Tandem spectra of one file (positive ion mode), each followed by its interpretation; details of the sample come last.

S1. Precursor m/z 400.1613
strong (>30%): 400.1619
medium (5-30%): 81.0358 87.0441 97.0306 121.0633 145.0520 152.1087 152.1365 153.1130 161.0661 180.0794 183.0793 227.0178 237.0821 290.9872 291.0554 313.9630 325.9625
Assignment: Best ion formula, uncertain: C18H26NO9+. This scan alone may not settle the call. Observed at 0.7 min.

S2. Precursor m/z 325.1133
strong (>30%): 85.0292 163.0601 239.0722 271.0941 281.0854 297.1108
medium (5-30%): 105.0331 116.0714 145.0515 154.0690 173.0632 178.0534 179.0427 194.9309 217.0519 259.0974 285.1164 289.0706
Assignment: Precursor loses C6H10O5 to 163.0601, C6H12O6 to 145.0515. Small ions: 116.0714 C5H10NO2+, 85.0292 C4H5O2+. Formula: undetermined. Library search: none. Observed at 1.6 min.

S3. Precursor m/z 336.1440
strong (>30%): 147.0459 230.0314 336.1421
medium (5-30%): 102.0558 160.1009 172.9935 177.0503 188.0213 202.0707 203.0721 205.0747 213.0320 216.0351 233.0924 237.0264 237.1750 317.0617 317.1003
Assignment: Small ions: 102.0558 C4H8NO2+. Formula: undetermined. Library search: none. Observed at 1.8 min.

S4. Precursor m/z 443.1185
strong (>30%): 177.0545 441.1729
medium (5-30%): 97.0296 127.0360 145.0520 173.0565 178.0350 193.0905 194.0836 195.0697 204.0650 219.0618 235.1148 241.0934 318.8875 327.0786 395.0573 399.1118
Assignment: Small ions: 97.0296 C5H5O2+. Formula: undetermined. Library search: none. Observed at 2.1 min.

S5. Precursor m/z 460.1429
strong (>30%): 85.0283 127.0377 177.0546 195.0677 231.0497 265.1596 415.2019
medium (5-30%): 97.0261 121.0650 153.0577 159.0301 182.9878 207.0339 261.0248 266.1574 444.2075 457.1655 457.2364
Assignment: Main product ions: 177.0546 C10H9O3+, 127.0377 C6H7O3+. Best ion formula, uncertain: C19H26NO12+. Confidence 0.58. Observed at 2.1 min.

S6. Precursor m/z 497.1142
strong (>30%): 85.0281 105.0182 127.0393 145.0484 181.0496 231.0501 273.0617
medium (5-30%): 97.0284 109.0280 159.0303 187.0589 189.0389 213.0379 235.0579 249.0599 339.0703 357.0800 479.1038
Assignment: Precursor loses H2O to 479.1038. Best ion formula, uncertain: C18H25O16+. Confidence 0.77. Observed at 2.5 min.

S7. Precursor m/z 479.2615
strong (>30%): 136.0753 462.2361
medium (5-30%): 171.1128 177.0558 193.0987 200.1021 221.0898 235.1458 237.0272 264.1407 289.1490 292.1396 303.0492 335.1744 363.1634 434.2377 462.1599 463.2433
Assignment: Precursor loses NH3 to 462.2361, CH3NO to 434.2377. Fragment formulas: 462.2361 C22H32N5O6+, 434.2377 C21H32N5O5+, 235.1458 C13H19N2O2+, 200.1021 C8H14N3O3+, 193.0987 C10H13N2O2+, 136.0753 C8H10NO+. Best ion formula, uncertain: C22H35N6O6+. Confidence 0.58. Observed at 2.6 min.

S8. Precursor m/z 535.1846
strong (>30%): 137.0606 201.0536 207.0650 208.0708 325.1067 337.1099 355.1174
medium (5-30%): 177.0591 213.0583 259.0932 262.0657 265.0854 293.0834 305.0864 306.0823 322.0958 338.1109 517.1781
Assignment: Precursor loses H2O to 517.1781. Best ion formula, uncertain: C26H31O12+. Confidence 0.60. Observed at 2.7 min.

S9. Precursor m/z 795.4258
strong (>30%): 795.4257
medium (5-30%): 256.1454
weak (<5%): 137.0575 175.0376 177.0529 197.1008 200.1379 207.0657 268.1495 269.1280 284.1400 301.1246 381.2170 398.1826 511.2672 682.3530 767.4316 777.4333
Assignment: Precursor loses CO to 767.4316. Formula: undetermined. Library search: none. Observed at 2.9 min.

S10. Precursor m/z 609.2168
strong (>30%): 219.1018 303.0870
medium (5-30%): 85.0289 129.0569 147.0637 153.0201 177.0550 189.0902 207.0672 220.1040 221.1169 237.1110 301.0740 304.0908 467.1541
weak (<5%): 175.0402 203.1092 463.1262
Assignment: Fragment formulas: 303.0870 C16H15O6+, 221.1169 C13H17O3+, 219.1018 C13H15O3+, 207.0672 C11H11O4+, 189.0902 C12H13O2+, 177.0550 C10H9O3+. C29H37O14+; most likely C29H36O14 as [M+H]+. No structure assigned. Confidence 0.83. Observed at 2.9 min.

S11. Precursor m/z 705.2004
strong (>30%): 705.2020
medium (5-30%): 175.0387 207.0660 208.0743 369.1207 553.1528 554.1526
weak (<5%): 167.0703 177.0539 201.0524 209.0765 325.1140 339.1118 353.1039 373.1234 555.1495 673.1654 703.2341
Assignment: C31H38NaO17+; most likely C31H38O17 as [M+Na]+. No structure assigned. This ion alone may not settle the call. Confidence 0.70. Observed at 3.1 min.

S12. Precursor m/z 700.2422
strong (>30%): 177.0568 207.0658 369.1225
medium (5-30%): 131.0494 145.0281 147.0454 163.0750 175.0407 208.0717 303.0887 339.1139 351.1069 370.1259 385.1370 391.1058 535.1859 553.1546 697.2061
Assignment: Main product ions: 207.0658 C11H11O4+, 175.0407 C10H7O3+, 163.0750 C10H11O2+. Best ion formula, uncertain: C31H42NO17+. Confidence 0.89. Observed at 3.1 min.

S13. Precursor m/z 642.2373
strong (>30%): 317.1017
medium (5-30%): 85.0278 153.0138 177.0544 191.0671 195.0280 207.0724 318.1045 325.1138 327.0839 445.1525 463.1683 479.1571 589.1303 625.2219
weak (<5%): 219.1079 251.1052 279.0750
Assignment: Main product ions: 479.1571 C23H27O11+, 463.1683 C16H31O15+, 325.1138 C12H21O10+, 317.1017 C17H17O6+, 195.0280 C9H7O5+, 85.0278 C4H5O2+. [M+NH4]+ of C29H36O15; probably Methyl hesperidin, COc1ccc(C2CC(=O)c3c(O)cc(OC4OC(COC5OC(C)C(O)C(O)C5O)C(O)C(O)C4O)cc3O2)cc1OC or a near isomer. Confidence 0.82. Observed at 3.2 min.
Ranked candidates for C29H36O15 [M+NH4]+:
Methyl hesperidin, COc1ccc(C2CC(=O)c3c(O)cc(OC4OC(COC5OC(C)C(O)C(O)C5O)C(O)C(O)C4O)cc3O2)cc1OC (0.25)
COc1ccc(C2CC(=O)c3c(O)cc(OC4OC(CO)C(O)C(O)C4OC4OC(C)C(O)C(O)C4O)cc3O2)cc1OC (in silico) (0.08)
Hesperidin methylchalcone, COc1ccc(C=CC(=O)c2c(O)cc(OC3OC(COC4OC(C)C(O)C(O)C4O)C(O)C(O)C3O)cc2OC)cc1O (0.03)
none of these (0.64)

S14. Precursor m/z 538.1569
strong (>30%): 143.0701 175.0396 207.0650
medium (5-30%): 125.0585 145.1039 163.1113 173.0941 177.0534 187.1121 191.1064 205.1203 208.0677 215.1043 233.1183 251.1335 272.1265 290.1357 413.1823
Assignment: Best ion formula, uncertain: C24H28NO13+. Confidence 0.58. Observed at 3.2 min.

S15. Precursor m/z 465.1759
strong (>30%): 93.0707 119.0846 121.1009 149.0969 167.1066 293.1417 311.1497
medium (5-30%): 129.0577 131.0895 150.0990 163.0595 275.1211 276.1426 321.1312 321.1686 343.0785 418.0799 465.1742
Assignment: Assigned ions: 311.1497 C16H23O6+, 149.0969 C10H13O+, 121.1009 C9H13+. C23H29O10+; most likely C23H28O10 as [M+H]+. No structure assigned. Confidence 0.80. Observed at 3.4 min.

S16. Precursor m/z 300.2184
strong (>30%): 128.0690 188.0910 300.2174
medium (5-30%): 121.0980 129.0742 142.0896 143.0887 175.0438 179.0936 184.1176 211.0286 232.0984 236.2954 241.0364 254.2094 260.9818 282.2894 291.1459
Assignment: Best ion formula, uncertain: C16H30NO4+. Observed at 4.2 min.

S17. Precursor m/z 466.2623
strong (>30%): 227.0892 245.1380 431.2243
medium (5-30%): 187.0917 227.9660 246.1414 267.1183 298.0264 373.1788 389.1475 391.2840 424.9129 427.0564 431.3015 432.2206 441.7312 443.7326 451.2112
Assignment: Precursor loses H2O + NH3 to 431.2243. Best ion formula, uncertain: C21H40NO10+. This scan alone may not settle the call. Confidence 0.81. Observed at 4.2 min.

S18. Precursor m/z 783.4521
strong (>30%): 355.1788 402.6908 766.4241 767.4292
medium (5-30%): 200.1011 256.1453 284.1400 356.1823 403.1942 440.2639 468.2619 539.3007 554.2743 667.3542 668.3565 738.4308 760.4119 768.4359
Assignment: Precursor loses NH3 to 766.4241. Best ion formula, uncertain: C38H59N10O8+. This ion alone may not settle the call. Confidence 0.61. Observed at 4.2 min.

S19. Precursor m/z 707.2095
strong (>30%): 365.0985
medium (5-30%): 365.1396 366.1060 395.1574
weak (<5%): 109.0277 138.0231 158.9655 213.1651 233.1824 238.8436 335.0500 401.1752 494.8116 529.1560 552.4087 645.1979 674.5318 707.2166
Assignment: Tentatively 6-Demethoxytangeretin, COc1ccc(-c2cc(=O)c3c(OC)cc(OC)c(OC)c3o2)cc1 or a related isomer (C19H18O6, [2M+Na]+). This ion alone may not settle the call. Confidence 0.52. Observed at 5.3 min.

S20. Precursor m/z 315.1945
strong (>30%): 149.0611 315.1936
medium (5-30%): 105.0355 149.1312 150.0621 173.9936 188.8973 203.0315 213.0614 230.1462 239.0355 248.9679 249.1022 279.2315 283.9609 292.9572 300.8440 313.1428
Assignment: Best ion formula, uncertain: C20H27O3+. This scan alone may not settle the call. Observed at 6.5 min.

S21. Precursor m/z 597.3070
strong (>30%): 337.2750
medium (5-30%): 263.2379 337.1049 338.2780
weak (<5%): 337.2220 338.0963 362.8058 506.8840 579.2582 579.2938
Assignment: Tentatively the lipid LPI 18:2 (C27H49O12P, [M+H]+). This scan alone may not settle the call. Confidence 0.53. Observed at 6.6 min.

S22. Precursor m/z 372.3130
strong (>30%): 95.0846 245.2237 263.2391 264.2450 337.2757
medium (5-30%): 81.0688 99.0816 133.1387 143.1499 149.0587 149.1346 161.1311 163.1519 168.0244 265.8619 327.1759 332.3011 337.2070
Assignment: Precursor loses H2O + NH3 to 337.2757. Fragments: 337.2757 C21H37O3+, 263.2391 C18H31O+. Tentatively the lipid MG 18:2 (C21H38O4, [M+NH4]+). Observed at 8.9 min.

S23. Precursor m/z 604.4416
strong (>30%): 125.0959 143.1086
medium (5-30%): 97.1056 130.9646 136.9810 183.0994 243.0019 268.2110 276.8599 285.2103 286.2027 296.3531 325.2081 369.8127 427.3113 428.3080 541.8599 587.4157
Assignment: Precursor loses NH3 to 587.4157. Best ion formula, uncertain: C32H62NO9+. Some main peaks are unassigned, so the spectrum may be mixed. Observed at 10.0 min.

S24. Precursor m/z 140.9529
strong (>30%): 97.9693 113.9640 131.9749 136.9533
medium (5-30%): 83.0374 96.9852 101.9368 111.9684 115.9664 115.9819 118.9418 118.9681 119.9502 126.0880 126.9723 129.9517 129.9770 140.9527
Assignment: Reads as inorganic or metal-containing ion. Confidence 0.80. Observed at 15.0 min.

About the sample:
Organism or sample type: Citrus sinensis
MS platform: maXis 4G
Preparation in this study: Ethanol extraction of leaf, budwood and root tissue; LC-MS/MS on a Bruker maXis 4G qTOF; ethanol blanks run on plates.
Sample metadata: extract: ethanol; disease rating: 4; strain: Valencia scion; genotype: rootstock Swingle; health: Sick; material: Budwood; setting: orchard grove
Title: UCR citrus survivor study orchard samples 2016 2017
